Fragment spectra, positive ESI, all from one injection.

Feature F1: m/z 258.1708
155.107 : 100% C9H15O2+, 258.168 : 35% C13H24NO4+ precursor, 240.160 : 25% C13H22NO3+ loss of H2O, 104.069 : 19%, 95.084 : 14%, 86.059 : 14%, 137.094 : 13%, 96.087 : 6%, 109.098 : 5%, 154.123 : 5%, 156.110 : 5%, 222.150 : 4%, 113.098 : 3%, 127.120 : 3%, 138.094 : 3%, 157.109 : 3%, 241.158 : 3%, 147.102 : 2%, 83.080 : 2%
Ion C13H24NO4+, likely [M+H]+ of C13H23NO4; structure open. This scan alone may not settle the call. Retention time: 198 s.

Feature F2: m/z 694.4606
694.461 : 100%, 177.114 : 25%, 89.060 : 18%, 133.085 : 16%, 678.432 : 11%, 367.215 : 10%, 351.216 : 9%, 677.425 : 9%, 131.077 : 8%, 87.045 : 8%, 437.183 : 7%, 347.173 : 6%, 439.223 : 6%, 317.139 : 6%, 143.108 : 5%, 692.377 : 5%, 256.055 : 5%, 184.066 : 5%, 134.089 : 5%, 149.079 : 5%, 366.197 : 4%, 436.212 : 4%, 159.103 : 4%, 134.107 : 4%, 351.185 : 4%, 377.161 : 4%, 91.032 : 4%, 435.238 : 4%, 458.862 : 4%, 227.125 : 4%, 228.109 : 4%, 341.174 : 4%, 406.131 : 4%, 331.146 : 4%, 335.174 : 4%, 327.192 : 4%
Small ions: 89.060 C4H9O2+. Often a marker: 89.060 (polyethylene glycol unit); isomers are possible. Formula: undetermined. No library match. Retention time: 199 s.

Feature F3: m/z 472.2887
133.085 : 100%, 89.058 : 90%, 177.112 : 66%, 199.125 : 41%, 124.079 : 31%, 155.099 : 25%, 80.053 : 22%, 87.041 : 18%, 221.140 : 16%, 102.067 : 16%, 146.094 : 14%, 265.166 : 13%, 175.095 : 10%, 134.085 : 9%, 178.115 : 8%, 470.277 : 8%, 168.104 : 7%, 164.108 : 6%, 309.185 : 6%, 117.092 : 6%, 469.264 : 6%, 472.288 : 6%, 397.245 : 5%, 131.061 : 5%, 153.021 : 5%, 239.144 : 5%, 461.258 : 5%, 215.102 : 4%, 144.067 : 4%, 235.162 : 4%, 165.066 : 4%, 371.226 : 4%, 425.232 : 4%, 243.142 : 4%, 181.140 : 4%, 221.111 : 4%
Ion formula probably C24H42NO8+. This scan alone may not settle the call. Much of the strong signal is not assigned to this ion. Retention time: 195 s.

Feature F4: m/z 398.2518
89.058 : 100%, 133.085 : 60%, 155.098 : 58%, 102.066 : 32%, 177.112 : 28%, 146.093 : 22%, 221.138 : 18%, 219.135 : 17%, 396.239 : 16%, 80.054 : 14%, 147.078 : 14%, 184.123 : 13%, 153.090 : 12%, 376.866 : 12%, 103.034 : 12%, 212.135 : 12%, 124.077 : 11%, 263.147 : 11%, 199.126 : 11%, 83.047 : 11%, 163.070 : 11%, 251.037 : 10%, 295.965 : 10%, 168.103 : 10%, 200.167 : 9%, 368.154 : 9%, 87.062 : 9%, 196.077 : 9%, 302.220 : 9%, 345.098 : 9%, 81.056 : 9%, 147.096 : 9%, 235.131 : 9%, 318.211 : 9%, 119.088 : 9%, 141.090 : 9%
Ion formula probably C21H36NO6+. This scan alone may not settle the call. Much of the strong signal is not assigned to this ion. Retention time: 201 s.

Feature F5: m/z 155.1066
155.106 : 100% C9H15O2+ precursor, 109.101 : 47% C8H13+ loss of CH2O2, 95.085 : 38% C7H11+ loss of C2H4O2, 137.095 : 29% C9H13O+ loss of H2O, 113.959 : 21%, 119.086 : 12% C9H11+ loss of 2 H2O, 85.026 : 12%, 127.111 : 12%, 91.055 : 9% C7H7+ loss of C2H8O2, 120.091 : 7%, 99.044 : 7% C5H7O2+ loss of C4H8, 97.022 : 6%, 99.069 : 6%, 93.069 : 6% C7H9+ loss of C2H6O2, 103.052 : 5%, 81.067 : 5%, 131.976 : 5%, 81.035 : 4%, 83.084 : 4%, 113.069 : 4%, 107.084 : 4%, 151.003 : 4%, 95.046 : 4%, 111.077 : 4%
Ion C9H15O2+, likely [M+H]+ of C9H14O2; structure open. This scan alone may not settle the call. Retention time: 204 s.
Possible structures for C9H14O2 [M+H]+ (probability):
5-pent-1-enyloxolan-2-one, CCCC=CC1CCC(=O)O1 13%
5-(3-methylbut-1-enyl)oxolan-2-one, CC(C)C=CC1CCC(=O)O1 4%
none of these 83%

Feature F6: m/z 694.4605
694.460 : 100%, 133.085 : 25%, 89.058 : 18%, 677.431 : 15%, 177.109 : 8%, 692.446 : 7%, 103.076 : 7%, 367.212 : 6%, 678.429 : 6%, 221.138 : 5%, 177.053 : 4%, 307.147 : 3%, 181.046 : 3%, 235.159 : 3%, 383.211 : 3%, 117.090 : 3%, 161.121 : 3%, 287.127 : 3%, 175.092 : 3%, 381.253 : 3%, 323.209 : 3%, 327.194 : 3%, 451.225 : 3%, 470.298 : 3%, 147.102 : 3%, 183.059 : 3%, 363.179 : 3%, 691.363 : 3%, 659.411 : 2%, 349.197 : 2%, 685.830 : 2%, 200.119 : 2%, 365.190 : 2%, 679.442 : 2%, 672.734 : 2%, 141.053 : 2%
Mass differences fit NH3 to 677.431. Small ions: 147.102 C7H15O3+, 103.076 C5H11O2+. Formula: undetermined. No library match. Retention time: 201 s.

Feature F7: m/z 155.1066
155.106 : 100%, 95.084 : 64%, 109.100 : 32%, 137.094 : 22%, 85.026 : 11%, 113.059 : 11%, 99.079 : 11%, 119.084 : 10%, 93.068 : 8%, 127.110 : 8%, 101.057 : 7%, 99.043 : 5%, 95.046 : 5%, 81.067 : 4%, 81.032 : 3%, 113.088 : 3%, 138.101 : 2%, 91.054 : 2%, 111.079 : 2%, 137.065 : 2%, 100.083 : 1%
Composition C9H15O2+; not identified further. This scan alone may not settle the call. Retention time: 202 s.

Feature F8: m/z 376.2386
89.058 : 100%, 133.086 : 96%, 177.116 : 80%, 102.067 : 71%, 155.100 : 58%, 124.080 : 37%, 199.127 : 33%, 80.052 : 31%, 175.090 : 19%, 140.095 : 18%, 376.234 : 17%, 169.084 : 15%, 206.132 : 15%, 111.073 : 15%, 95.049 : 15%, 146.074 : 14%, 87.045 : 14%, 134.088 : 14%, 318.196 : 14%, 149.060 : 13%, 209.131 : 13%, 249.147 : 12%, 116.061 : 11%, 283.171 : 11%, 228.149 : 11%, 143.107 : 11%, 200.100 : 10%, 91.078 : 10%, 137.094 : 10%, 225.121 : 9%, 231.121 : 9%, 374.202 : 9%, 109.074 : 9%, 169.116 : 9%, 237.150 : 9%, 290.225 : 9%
Small ions: 143.107 C8H15O2+, 133.086 C6H13O3+, 95.049 C6H7O+. Often a marker: 133.086 (polyethylene glycol unit); isomers are possible. Formula: undetermined. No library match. Retention time: 196 s.

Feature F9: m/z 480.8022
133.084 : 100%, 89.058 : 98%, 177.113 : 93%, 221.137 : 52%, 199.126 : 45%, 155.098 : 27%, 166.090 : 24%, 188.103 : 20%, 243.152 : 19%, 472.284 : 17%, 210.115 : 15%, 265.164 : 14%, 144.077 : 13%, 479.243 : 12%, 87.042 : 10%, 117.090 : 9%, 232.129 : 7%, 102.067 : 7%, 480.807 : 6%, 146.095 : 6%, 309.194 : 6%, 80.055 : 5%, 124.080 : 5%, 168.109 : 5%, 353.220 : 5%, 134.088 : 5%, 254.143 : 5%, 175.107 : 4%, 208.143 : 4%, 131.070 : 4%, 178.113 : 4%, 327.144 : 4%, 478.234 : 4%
Small ions: 144.077 C5H10N3O2+, 117.090 C6H13O2+. Formula: undetermined. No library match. Retention time: 195 s.

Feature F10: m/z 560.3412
133.085 : 100% C6H13O3+, 177.112 : 84%, 89.058 : 81%, 221.139 : 53% C10H21O5+, 155.099 : 46%, 199.126 : 37%, 243.153 : 18%, 265.166 : 15%, 134.089 : 13%, 124.078 : 13%, 87.042 : 9%, 102.068 : 9%, 557.827 : 9%, 175.097 : 9% C8H15O4+, 168.107 : 7%, 178.114 : 7%, 117.090 : 6%, 146.093 : 6%, 131.067 : 6%, 210.118 : 5%, 222.143 : 5%, 309.194 : 5%, 166.088 : 4%, 190.119 : 4%, 80.052 : 4%, 558.334 : 4%, 549.313 : 4%, 90.061 : 4%, 557.298 : 4%, 111.071 : 4%, 107.070 : 4%, 103.037 : 3%, 188.098 : 3%, 353.223 : 3%, 164.102 : 3%, 212.132 : 3%
Ion formula probably C28H50NO10+. This scan alone may not settle the call. Retention time: 204 s.

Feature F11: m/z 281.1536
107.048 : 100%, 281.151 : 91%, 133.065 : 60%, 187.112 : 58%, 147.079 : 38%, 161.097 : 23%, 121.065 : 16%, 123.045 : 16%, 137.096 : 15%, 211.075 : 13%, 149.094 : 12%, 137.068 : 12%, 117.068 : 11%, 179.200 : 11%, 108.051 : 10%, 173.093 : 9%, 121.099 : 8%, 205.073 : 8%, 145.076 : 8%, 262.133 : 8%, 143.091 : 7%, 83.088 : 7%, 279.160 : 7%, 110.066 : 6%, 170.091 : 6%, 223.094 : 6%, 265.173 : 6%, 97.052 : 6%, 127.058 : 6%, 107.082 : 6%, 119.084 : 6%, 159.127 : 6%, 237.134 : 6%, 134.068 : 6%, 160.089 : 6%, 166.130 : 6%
Small ions: 145.076 C9H9N2+, 137.096 C9H13O+, 121.065 C8H9O+. Formula: undetermined. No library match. Retention time: 200 s.

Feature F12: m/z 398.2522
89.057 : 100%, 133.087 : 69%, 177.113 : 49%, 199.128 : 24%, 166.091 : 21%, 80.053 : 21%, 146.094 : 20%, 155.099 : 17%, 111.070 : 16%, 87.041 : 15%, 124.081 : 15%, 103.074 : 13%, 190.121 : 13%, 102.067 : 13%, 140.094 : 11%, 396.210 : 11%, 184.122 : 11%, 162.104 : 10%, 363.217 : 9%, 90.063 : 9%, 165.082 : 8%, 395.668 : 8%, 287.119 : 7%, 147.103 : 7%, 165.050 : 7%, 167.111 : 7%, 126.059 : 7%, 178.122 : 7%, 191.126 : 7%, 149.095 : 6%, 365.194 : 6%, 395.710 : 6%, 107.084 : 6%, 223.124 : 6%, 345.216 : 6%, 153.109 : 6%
Ion formula probably C21H36NO6+. This scan alone may not settle the call. Much of the strong signal is not assigned to this ion. Retention time: 199 s.

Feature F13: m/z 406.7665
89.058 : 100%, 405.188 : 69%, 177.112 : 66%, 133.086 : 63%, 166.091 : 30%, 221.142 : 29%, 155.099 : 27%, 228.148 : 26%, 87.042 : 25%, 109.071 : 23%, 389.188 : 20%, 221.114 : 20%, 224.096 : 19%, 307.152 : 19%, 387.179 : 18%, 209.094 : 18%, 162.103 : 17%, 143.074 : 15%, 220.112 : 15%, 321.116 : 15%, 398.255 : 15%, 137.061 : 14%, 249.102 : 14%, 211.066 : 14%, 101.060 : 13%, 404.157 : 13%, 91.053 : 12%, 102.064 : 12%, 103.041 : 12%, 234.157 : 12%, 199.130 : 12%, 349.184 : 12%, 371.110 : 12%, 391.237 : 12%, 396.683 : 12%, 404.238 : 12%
Small ions: 162.103 C9H12N3+, 133.086 C6H13O3+, 101.060 C5H9O2+. Often a marker: 133.086 (polyethylene glycol unit); isomers are possible. Formula: undetermined. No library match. Retention time: 201 s.

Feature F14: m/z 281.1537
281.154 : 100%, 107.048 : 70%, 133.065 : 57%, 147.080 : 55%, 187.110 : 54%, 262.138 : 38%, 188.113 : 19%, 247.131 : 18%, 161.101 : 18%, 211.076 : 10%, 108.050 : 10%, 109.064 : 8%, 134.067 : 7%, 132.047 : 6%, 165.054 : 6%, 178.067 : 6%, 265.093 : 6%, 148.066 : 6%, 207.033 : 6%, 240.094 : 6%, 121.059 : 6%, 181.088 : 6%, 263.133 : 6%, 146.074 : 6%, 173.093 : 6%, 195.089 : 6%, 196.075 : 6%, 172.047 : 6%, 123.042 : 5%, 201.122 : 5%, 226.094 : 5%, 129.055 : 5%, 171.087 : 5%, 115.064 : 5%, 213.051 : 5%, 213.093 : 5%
Composition C19H21O2+; not identified further. Retention time: 199 s.

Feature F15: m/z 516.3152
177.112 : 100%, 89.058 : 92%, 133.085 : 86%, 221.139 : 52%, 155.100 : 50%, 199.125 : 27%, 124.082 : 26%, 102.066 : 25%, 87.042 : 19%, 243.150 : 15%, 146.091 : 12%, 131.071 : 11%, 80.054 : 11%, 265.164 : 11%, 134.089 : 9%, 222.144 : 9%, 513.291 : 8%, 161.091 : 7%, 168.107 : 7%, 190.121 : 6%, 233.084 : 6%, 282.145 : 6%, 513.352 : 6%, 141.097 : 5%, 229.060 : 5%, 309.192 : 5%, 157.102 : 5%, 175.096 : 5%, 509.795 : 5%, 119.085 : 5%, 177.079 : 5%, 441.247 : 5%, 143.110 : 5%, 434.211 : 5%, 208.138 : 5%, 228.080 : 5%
Ion formula probably C26H46NO9+. This scan alone may not settle the call. Retention time: 200 s.
